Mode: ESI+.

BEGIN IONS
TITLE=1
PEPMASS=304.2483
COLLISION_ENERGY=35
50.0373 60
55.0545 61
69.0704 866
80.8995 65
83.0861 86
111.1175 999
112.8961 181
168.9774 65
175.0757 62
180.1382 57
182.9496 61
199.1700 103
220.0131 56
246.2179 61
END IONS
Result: [M+NH4]+ of C16H30O4, probably 2,2,4-Trimethyl-1,3-pentadienol diisobutyrate, CC(C)C(=O)OCC(C)(C)C(OC(=O)C(C)C)C(C)C. Class: Carboxylic acids and derivatives. It comes off at 13.4 min.
Ranked candidates for C16H30O4 [M+NH4]+: 2,2,4-Trimethyl-1,3-pentadienol diisobutyrate, CC(C)C(=O)OCC(C)(C)C(OC(=O)C(C)C)C(C)C, p=0.89 | other, p=0.11

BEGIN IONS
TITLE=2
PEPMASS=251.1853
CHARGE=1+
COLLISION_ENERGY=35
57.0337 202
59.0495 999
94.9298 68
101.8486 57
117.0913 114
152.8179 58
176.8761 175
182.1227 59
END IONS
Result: [M+H]+ of C12H26O5; best candidate, uncertain: Tetrapropylene glycol, CC(O)COC(C)COC(C)COC(C)CO. Class: Organooxygen compounds. It comes off at 13.4 min.
Ranked candidates for C12H26O5 [M+H]+: Tetrapropylene glycol, CC(O)COC(C)COC(C)COC(C)CO, p=0.53 | CC(O)COC(C)COCC(C)OCC(C)O, p=0.06 | 1-[2-[2-(2-hydroxypropoxy)propoxy]propoxy]propan-2-ol, CC(O)COCC(C)OCC(C)OCC(C)O, p=0.05 | CC(O)COCC(C)OC(C)COCC(C)O, p=0.05 | 3-[3-[3-(3-hydroxypropoxy)propoxy]propoxy]propan-1-ol, OCCCOCCCOCCCOCCCO, p=0.05 | other, p=0.26

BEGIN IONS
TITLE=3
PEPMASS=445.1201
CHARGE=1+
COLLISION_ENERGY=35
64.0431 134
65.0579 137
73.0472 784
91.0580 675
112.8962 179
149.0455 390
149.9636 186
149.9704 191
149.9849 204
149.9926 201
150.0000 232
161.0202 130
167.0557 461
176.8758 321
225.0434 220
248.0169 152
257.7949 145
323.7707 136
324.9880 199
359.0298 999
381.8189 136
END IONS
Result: Likely siloxane background ion. It comes off at 13.6 min.

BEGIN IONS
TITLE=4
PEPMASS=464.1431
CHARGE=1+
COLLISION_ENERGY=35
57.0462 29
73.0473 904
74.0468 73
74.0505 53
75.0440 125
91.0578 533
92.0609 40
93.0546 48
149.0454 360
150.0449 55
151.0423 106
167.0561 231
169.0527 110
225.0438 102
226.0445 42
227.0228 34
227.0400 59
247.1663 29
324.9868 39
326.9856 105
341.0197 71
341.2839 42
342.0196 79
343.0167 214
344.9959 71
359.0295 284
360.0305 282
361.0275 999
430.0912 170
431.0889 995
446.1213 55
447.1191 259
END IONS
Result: Mass differences fit NH3 to 447.1191. No formula scored well. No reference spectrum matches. It comes off at 16.6 min.

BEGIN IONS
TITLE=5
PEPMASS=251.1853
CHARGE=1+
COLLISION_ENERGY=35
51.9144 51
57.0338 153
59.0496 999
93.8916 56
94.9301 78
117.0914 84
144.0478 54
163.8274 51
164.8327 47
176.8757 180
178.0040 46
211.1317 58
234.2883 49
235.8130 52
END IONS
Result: Ion C12H27O5+, likely [M+H]+ of C12H26O5; structure open. Class: Organooxygen compounds. A better scan would help confirm this. It comes off at 16.7 min.
Ranked candidates for C12H26O5 [M+H]+: Tetrapropylene glycol, CC(O)COC(C)COC(C)COC(C)CO, p=0.48 | CC(O)COCC(C)OC(C)COCC(C)O, p=0.06 | 1-[2-[2-(2-hydroxypropoxy)propoxy]propoxy]propan-2-ol, CC(O)COCC(C)OCC(C)OCC(C)O, p=0.05 | 3-[3-[3-(3-hydroxypropoxy)propoxy]propoxy]propan-1-ol, OCCCOCCCOCCCOCCCO, p=0.03 | other, p=0.38

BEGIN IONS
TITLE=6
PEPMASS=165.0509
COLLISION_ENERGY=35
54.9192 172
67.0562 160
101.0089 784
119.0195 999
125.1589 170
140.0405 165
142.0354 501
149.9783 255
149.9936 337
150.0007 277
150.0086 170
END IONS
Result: Probably not a sample metabolite as such: magnesium adduct ion, MgC6H9N2O2+. It comes off at 17.3 min.

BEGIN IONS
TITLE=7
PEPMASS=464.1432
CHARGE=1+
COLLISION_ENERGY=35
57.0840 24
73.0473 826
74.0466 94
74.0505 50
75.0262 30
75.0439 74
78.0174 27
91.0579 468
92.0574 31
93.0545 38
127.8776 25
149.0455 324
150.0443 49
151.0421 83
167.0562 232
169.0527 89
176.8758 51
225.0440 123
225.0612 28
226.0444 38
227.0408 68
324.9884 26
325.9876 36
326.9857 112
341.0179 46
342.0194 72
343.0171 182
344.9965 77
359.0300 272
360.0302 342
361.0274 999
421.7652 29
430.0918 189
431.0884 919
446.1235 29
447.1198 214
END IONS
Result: Mass differences fit NH3 to 447.1198. No formula scored well. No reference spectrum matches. It comes off at 17.6 min.

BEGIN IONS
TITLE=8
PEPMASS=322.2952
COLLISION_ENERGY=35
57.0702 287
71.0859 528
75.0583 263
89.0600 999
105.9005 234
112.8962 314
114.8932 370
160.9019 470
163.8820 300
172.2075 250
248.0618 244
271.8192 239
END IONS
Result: No formula scored well. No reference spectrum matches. It comes off at 17.8 min.

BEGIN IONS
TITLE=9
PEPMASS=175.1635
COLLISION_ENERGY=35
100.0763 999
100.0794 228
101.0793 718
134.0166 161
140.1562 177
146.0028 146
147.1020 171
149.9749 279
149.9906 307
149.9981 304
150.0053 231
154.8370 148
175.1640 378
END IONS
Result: The ion is C8H20N3O+. What was isolated is the M+1 isotope of that ion. It comes off at 17.9 min.

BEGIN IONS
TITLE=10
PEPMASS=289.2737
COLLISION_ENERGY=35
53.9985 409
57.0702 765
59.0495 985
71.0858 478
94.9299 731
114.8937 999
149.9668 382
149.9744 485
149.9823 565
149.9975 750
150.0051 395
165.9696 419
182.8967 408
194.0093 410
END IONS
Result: Best ion formula, uncertain: C17H37O3+. A better scan would help confirm this. Some main peaks are unassigned, so the spectrum may be mixed. It comes off at 18.1 min.

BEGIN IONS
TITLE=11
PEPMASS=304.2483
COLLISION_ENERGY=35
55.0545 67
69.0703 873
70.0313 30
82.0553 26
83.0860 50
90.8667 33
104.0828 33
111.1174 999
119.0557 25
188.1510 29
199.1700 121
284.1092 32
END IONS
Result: [M+NH4]+ of C16H30O4, probably 2,2,4-Trimethyl-1,3-pentadienol diisobutyrate, CC(C)C(=O)OCC(C)(C)C(OC(=O)C(C)C)C(C)C. Class: Carboxylic acids and derivatives. It comes off at 18.7 min.
Ranked candidates for C16H30O4 [M+NH4]+: 2,2,4-Trimethyl-1,3-pentadienol diisobutyrate, CC(C)C(=O)OCC(C)(C)C(OC(=O)C(C)C)C(C)C, p=0.70 | other, p=0.30

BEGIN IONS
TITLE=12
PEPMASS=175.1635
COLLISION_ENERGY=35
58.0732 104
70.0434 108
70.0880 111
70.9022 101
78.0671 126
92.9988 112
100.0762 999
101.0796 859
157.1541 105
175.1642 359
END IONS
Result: Mass differences fit H2O to 157.1541. The ion is C8H20N3O+. What was isolated is the M+1 isotope of that ion. It comes off at 19.0 min.

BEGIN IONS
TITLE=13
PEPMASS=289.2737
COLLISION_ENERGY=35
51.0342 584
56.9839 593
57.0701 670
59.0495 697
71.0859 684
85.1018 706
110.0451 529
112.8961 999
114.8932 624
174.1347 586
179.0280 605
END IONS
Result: Best ion formula, uncertain: C17H37O3+. Some main peaks are unassigned, so the spectrum may be mixed. It comes off at 19.4 min.

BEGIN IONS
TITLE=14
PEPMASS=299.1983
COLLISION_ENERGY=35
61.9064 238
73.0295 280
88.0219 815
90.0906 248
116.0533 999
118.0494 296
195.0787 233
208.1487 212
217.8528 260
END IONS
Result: The ion is C15H32KO3+. This ion alone may not settle the call. Some main peaks are unassigned, so the spectrum may be mixed. It comes off at 19.6 min.

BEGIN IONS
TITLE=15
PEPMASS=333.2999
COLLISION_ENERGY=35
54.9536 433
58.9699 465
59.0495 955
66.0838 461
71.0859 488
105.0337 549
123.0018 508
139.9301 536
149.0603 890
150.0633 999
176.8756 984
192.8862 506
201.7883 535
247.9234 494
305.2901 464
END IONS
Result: The ion is C19H41O4+. A better scan would help confirm this. Some main peaks are unassigned, so the spectrum may be mixed. It comes off at 19.6 min.

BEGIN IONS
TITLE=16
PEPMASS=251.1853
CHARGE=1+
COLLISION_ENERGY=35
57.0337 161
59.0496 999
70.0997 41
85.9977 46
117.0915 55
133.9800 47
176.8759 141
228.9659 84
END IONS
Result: [M+H]+ of C12H26O5; best candidate, uncertain: Tetrapropylene glycol, CC(O)COC(C)COC(C)COC(C)CO. Class: Organooxygen compounds. It comes off at 19.9 min.
Ranked candidates for C12H26O5 [M+H]+: Tetrapropylene glycol, CC(O)COC(C)COC(C)COC(C)CO, p=0.53 | CC(O)COC(C)COCC(C)OCC(C)O, p=0.06 | 1-[2-[2-(2-hydroxypropoxy)propoxy]propoxy]propan-2-ol, CC(O)COCC(C)OCC(C)OCC(C)O, p=0.05 | CC(O)COCC(C)OC(C)COCC(C)O, p=0.05 | 3-[3-[3-(3-hydroxypropoxy)propoxy]propoxy]propan-1-ol, OCCCOCCCOCCCOCCCO, p=0.05 | other, p=0.26

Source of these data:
Organism or sample type: Vibrio cholerae
Mass spectrometer: Thermo Fusion Orbitrap
Strain: N16961 background
Material: bacterial cells
Method: hilic pos
This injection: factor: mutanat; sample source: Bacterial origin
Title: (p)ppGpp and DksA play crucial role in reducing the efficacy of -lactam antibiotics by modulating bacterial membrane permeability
